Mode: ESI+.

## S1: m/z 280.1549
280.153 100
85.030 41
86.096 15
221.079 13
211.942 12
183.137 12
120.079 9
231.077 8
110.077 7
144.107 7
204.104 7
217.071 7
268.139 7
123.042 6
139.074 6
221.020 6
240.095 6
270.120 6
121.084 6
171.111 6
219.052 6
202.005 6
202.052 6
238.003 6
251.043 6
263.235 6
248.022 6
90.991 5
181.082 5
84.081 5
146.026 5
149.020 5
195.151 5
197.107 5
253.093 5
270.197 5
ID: Small ions: 86.096 C5H12N+, 85.030 C4H5O2+, 84.081 C5H10N+. Often a marker: 86.096 (leucine or isoleucine immonium); isomers are possible. Retention 3.4 min.

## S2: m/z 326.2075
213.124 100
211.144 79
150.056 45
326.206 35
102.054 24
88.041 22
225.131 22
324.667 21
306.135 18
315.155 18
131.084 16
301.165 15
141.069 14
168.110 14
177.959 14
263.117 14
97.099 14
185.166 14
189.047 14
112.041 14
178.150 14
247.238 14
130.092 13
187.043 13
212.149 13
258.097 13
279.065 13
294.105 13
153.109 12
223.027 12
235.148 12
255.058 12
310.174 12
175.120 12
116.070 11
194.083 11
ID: Best ion formula, uncertain: C16H28N3O4+. Retention 3.0 min.

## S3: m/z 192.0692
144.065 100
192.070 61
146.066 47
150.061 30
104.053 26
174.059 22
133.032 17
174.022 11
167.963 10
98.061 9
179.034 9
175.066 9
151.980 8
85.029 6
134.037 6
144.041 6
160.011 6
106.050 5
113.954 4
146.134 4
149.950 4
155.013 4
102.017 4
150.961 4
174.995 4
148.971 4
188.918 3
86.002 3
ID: Best ion formula, uncertain: C7H14NO3S+. This spectrum alone may not be enough to confirm it. Retention 1.9 min.

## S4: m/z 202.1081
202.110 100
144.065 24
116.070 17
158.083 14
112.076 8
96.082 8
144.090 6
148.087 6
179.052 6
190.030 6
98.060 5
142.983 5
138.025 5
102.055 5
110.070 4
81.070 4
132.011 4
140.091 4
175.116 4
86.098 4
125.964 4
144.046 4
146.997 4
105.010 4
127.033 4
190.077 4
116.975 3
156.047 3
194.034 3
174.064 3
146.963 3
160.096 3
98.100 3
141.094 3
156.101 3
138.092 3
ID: Neutral losses: CH2O2 + H2O to 138.092. Small ions: 158.083 C7H12NO3+, 148.087 C8H10N3+, 138.092 C8H12NO+, 102.055 C4H8NO2+, 96.082 C6H10N+, 81.070 C6H9+. Retention 3.3 min.

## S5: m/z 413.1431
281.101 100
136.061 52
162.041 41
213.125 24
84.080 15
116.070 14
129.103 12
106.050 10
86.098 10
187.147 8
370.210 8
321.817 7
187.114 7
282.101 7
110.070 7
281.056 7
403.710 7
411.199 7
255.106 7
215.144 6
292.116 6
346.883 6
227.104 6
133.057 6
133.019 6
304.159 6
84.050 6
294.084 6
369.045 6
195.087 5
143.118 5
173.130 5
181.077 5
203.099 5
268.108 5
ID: [M+H]+ of C15H20N6O8; best candidate, uncertain: N6-Threonylcarbamoyladenosine, CC(O)C(NC(=O)Nc1ncnc2c1ncn2C1OC(CO)C(O)C1O)C(=O)O. Class: Purine nucleosides. Confidence 0.51. Retention 3.3 min.
Fragment ions: 106.050: C3H8NO3+; 116.070: C5H10NO2+; 129.103: C6H13N2O+; 136.061: C4H10NO4+; 143.118: C7H15N2O+; 162.041: C5H8NO5+; 181.077: C12H9N2+; 195.087: C7H15O6+; 213.125: C10H17N2O3+; 227.104: C10H15N2O4+; 281.101: C10H13N6O4+; 292.116: C10H18N3O7+; 294.084: C11H12N5O5+
Structure candidates for C15H20N6O8 [M+H]+, most likely first: N6-Threonylcarbamoyladenosine, CC(O)C(NC(=O)Nc1ncnc2c1ncn2C1OC(CO)C(O)C1O)C(=O)O 0.51; CC(O)C(NC(=O)Nc1ncnc2c1ncn2C1(O)COC(CO)C1O)C(=O)O 0.05; CC(O)C(NC(=O)Nc1ncnc2c1ncn2C1(CO)OCC(O)C1O)C(=O)O 0.04; other 0.40

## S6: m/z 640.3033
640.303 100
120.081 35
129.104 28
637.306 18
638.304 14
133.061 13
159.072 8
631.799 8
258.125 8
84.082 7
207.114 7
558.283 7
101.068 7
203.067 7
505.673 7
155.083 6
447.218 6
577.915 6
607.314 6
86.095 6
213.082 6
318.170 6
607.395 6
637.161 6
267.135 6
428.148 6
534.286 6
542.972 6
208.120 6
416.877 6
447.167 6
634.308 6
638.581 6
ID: Small ions: 129.104 C6H13N2O+, 120.081 C8H10N+, 84.082 C5H10N+. Often a marker: 120.081 (phenylalanine immonium), 84.082 (lysine or pipecolate immonium); isomers are possible. Retention 3.3 min.

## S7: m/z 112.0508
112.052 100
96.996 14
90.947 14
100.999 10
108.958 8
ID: Best ion formula, uncertain: C4H6N3O+. Retention 3.0 min.

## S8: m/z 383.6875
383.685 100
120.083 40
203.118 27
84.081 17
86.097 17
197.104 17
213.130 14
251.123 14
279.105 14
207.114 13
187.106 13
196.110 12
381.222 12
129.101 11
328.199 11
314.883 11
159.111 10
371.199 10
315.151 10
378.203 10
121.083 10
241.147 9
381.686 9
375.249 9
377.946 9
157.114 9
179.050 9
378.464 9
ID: Small ions: 86.097 C5H12N+, 84.081 C5H10N+. Often a marker: 86.097 (leucine or isoleucine immonium), 84.081 (lysine or pipecolate immonium); isomers are possible. Retention 3.3 min.

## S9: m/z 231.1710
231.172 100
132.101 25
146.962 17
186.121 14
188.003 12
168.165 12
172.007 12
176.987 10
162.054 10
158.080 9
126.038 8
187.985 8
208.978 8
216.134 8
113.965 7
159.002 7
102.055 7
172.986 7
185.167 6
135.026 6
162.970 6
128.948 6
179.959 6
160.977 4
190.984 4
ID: Neutral losses: CH2O2 to 185.167. Small ions: 102.055 C4H8NO2+. Retention 2.3 min.

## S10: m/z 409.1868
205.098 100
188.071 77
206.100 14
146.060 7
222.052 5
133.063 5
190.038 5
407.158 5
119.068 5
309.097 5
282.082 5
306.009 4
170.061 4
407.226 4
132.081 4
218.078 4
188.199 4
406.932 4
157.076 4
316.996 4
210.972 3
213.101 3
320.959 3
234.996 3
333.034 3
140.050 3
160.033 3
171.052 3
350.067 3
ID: Best ion formula, uncertain: C22H25N4O4+. Confidence 0.89. Retention 1.7 min.
Fragment ions: 170.061: C11H8NO+; 188.071: C11H10NO2+; 205.098: C11H13N2O2+; 222.052: C9H8N3O4+

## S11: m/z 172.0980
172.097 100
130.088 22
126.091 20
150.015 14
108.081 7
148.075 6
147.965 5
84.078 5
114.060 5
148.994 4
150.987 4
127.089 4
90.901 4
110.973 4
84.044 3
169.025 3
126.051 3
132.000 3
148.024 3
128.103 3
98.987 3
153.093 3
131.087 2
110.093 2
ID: The ion is C8H14NO3+. This scan alone may not settle the call. Retention 3.4 min.

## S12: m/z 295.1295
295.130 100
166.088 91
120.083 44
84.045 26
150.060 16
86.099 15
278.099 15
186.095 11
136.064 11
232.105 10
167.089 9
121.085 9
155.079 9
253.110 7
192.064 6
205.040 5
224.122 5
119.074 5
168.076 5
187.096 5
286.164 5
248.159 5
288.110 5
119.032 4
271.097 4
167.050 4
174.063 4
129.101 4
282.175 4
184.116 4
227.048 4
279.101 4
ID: [M+H]+ of C14H18N2O5; best candidate, uncertain: Glutamylphenylalanine, NC(CCC(=O)NC(Cc1ccccc1)C(=O)O)C(=O)O. Confidence 0.56. Retention 3.0 min.
Fragment ions: 84.045: C4H6NO+; 136.064: C7H8N2O+•; 166.088: C9H12NO2+; 167.050: C12H7O+; 295.130: precursor
Structure candidates for C14H18N2O5 [M+H]+, most likely first: Glutamylphenylalanine, NC(CCC(=O)NC(Cc1ccccc1)C(=O)O)C(=O)O 0.56; 4-amino-4-[(1-carboxy-2-phenylethyl)carbamoyl]butanoic acid, NC(CCC(=O)O)C(=O)NC(Cc1ccccc1)C(=O)O 0.04; other 0.40

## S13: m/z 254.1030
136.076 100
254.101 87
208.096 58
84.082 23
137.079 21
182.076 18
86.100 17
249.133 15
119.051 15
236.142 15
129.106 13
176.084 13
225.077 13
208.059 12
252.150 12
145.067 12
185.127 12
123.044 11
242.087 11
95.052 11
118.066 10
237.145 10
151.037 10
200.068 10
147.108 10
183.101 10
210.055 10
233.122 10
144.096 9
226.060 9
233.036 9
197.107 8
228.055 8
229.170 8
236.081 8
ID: Small ions: 136.076 C8H10NO+, 118.066 C8H8N+, 84.082 C5H10N+. Often a marker: 136.076 (tyrosine immonium), 84.082 (lysine or pipecolate immonium); isomers are possible. Retention 3.2 min.

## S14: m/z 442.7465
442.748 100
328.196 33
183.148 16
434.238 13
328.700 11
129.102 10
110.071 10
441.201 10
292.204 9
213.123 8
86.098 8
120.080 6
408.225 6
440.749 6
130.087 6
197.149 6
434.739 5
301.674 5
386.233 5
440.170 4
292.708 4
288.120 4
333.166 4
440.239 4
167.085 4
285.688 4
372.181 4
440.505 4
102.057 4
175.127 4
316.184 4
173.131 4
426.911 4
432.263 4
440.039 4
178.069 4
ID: Small ions: 130.087 C6H12NO2+, 110.071 C5H8N3+. Often a marker: 110.071 (histidine immonium); isomers are possible. Retention 3.3 min.

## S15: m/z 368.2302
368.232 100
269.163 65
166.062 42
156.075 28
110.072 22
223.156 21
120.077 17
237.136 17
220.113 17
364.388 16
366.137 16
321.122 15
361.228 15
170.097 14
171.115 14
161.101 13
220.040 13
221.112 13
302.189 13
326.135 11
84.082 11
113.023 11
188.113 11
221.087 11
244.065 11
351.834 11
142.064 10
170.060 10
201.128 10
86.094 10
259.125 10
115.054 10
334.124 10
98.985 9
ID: Small ions: 170.097 C12H12N+, 84.082 C5H10N+. Often a marker: 84.082 (lysine or pipecolate immonium); isomers are possible. Retention 3.2 min.

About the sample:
Acquired on: maXis
Run type: pooled QC
Title: CalTech murine model autism study
Keywords: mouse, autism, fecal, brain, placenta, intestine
